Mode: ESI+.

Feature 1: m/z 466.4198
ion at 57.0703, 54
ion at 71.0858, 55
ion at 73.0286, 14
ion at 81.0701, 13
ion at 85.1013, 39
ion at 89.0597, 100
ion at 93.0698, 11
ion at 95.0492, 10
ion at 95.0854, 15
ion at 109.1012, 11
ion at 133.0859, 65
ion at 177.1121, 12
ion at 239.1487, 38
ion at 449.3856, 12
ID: Small ions: 95.0854 C7H11+, 89.0597 C4H9O2+, 85.1013 C6H13+, 71.0858 C5H11+, 57.0703 C4H9+. tR 5.0 min.

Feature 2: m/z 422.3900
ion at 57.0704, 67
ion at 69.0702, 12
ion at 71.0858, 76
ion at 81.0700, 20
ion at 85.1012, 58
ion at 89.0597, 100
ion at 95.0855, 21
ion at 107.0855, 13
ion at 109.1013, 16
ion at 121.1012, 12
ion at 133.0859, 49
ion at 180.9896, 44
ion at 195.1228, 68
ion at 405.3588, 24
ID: Small ions: 95.0855 C7H11+, 89.0597 C4H9O2+, 85.1012 C6H13+, 71.0858 C5H11+, 57.0704 C4H9+. tR 4.9 min.

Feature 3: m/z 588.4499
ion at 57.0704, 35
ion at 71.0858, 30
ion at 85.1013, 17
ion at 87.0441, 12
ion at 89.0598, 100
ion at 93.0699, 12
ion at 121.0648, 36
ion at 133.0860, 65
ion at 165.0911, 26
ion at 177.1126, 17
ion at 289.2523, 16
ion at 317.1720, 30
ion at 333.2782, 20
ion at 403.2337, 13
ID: [M+NH4]+ of C32H58O8; a weak lead is CCCCCCCCCCCCc1ccc(OCCOCCOCCOCCOCCOCCOCCO)cc1 or something close to it. tR 4.9 min.
Ranked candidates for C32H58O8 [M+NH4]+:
  CCCCCCCCCCCCc1ccc(OCCOCCOCCOCCOCCOCCOCCO)cc1 (0.09)
  CCCCCCCCCCC(C)c1ccc(OCCOCCOCCOCCOCCOCCOCCO)cc1 (in silico) (0.03)
  other (0.88)

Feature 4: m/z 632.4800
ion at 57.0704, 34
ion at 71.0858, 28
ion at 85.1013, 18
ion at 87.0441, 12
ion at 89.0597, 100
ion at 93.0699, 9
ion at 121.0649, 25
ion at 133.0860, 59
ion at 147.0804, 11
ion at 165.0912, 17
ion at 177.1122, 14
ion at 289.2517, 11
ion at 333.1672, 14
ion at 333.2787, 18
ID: Small ions: 89.0597 C4H9O2+, 87.0441 C4H7O2+, 85.1013 C6H13+, 71.0858 C5H11+, 57.0704 C4H9+. tR 5.0 min.

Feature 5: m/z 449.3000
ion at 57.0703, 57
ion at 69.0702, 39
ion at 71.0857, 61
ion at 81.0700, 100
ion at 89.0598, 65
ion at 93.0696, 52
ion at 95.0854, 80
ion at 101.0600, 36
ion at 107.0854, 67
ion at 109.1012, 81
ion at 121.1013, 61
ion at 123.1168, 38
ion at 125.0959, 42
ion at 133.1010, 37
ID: C28H42NaO3+; most likely C28H42O3 as [M+Na]+. No structure assigned. This scan alone may not settle the call. tR 5.0 min.

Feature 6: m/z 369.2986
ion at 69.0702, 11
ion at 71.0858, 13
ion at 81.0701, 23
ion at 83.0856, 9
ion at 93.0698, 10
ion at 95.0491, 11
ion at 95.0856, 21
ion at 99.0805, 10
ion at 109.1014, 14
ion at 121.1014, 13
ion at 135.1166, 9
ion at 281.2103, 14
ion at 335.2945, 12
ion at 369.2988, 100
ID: [M+Na]+ of C20H42O4; a weak lead is 2-[2-(2-tetradecoxyethoxy)ethoxy]ethanol, CCCCCCCCCCCCCCOCCOCCOCCO or something close to it. This ion alone may not settle the call. tR 5.0 min.

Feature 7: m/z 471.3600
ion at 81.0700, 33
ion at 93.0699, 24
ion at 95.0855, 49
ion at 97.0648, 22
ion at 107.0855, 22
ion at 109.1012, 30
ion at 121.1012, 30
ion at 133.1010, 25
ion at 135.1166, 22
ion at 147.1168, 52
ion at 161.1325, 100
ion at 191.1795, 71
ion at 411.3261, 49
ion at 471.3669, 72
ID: Small ions: 161.1325 C12H17+, 147.1168 C11H15+, 109.1012 C8H13+, 95.0855 C7H11+, 81.0700 C6H9+. Candidate ion formulas, none certain: C26H51N2O3S+ (100% of fragment height). tR 5.0 min.

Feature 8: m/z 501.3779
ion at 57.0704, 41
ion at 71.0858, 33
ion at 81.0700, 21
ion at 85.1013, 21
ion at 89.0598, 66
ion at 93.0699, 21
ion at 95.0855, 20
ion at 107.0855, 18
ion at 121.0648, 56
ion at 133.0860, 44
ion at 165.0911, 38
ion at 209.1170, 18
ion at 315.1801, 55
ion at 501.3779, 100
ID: C26H54NaO7+; most likely C26H54O7 as [M+Na]+. No structure assigned. This ion alone may not settle the call. tR 4.9 min.

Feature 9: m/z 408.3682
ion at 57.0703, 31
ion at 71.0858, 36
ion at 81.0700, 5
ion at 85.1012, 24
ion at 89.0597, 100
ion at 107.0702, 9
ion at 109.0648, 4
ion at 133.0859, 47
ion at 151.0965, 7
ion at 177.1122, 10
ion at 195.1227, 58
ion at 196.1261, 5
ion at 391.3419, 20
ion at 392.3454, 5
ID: Neutral losses: NH3 to 391.3419. [M+NH4]+ of C22H46O5; a weak lead is 2-[2-[2-(2-tetradecoxyethoxy)ethoxy]ethoxy]ethanol, CCCCCCCCCCCCCCOCCOCCOCCOCCO or something close to it. Likely class: Organooxygen compounds. tR 4.9 min.
Ranked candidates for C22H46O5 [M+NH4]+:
  2-[2-[2-(2-tetradecoxyethoxy)ethoxy]ethoxy]ethanol, CCCCCCCCCCCCCCOCCOCCOCCOCCO (0.69)
  other (0.31)

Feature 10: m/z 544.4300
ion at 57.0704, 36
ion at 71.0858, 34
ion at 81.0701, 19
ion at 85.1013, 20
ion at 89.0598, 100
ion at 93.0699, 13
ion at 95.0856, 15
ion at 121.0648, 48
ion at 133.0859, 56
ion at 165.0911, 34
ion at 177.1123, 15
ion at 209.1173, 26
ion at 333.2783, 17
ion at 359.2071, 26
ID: Small ions: 89.0598 C4H9O2+, 85.1013 C6H13+, 81.0701 C6H9+, 71.0858 C5H11+, 57.0704 C4H9+. Candidate ion formulas, none certain: C29H58N3O6+ (96% of fragment height). tR 5.0 min.

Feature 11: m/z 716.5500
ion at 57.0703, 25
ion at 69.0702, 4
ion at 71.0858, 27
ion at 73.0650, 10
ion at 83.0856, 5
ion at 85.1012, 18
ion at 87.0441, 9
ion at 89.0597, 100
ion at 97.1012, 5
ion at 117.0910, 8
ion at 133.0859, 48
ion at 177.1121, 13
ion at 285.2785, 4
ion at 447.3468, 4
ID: [M+NH4]+ of C36H74O12; a weak lead is CCCCCCCCCCCCCCOCCOCCOCCOCCOCCOCCOCCOCCOCCOCCOCCO or something close to it. Likely class: Organooxygen compounds. tR 5.0 min.
Ranked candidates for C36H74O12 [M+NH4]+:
  CCCCCCCCCCCCCCOCCOCCOCCOCCOCCOCCOCCOCCOCCOCCOCCO (0.56)
  other (0.44)

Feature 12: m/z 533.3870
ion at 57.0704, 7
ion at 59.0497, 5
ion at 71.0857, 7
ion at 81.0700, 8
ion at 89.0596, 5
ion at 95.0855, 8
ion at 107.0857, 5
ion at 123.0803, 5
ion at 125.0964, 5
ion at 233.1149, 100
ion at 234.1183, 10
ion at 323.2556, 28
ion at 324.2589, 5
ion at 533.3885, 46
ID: Tentative composition C32H53O6+. This ion alone may not settle the call. tR 5.0 min.

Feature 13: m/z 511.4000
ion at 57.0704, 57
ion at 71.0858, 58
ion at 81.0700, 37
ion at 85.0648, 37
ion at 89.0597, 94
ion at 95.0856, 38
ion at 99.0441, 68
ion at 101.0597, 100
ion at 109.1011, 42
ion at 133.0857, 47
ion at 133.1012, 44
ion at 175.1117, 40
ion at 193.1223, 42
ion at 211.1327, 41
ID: Small ions: 109.1011 C8H13+, 95.0856 C7H11+, 89.0597 C4H9O2+, 71.0858 C5H11+, 57.0704 C4H9+. Candidate ion formulas, none certain: C30H55O6+ (100% of fragment height). The first would be C30H54O6 as [M+H]+. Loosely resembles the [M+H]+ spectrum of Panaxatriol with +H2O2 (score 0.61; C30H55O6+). tR 5.0 min.

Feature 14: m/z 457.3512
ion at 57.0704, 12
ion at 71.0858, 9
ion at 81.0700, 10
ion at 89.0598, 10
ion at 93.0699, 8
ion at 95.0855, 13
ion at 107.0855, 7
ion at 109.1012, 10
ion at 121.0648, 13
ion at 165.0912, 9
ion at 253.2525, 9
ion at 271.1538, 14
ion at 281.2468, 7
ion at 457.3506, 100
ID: Small ions: 109.1012 C8H13+, 95.0855 C7H11+, 89.0598 C4H9O2+, 81.0700 C6H9+, 57.0704 C4H9+. Candidate ion formulas, none certain: C26H49O6+ (96% of fragment height). The first would be C26H48O6 as [M+H]+. tR 4.9 min.

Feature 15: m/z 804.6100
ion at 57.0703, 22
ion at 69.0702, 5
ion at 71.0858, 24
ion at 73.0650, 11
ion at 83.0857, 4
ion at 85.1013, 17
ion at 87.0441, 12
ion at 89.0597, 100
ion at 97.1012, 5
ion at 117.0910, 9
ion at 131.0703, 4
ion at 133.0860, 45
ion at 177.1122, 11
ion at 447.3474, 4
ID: [M+NH4]+ of C40H82O14; a weak lead is CCCCCCCCCCCCCCOCCOCCOCCOCCOCCOCCOCCOCCOCCOCCOCCOCCOCCO or something close to it. Likely class: Organooxygen compounds. tR 4.9 min.
Ranked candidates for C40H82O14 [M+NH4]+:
  CCCCCCCCCCCCCCOCCOCCOCCOCCOCCOCCOCCOCCOCCOCCOCCOCCOCCO (0.37)
  other (0.63)

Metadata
Organism or sample type: Homo sapiens
Acquired on: Q Exactive
Study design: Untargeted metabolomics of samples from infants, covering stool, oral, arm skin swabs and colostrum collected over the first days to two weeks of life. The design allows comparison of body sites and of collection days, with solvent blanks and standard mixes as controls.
Time: day 3
Material: oral cavity swab
Method: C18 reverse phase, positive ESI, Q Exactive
Extract: ethanol-water (9:1)
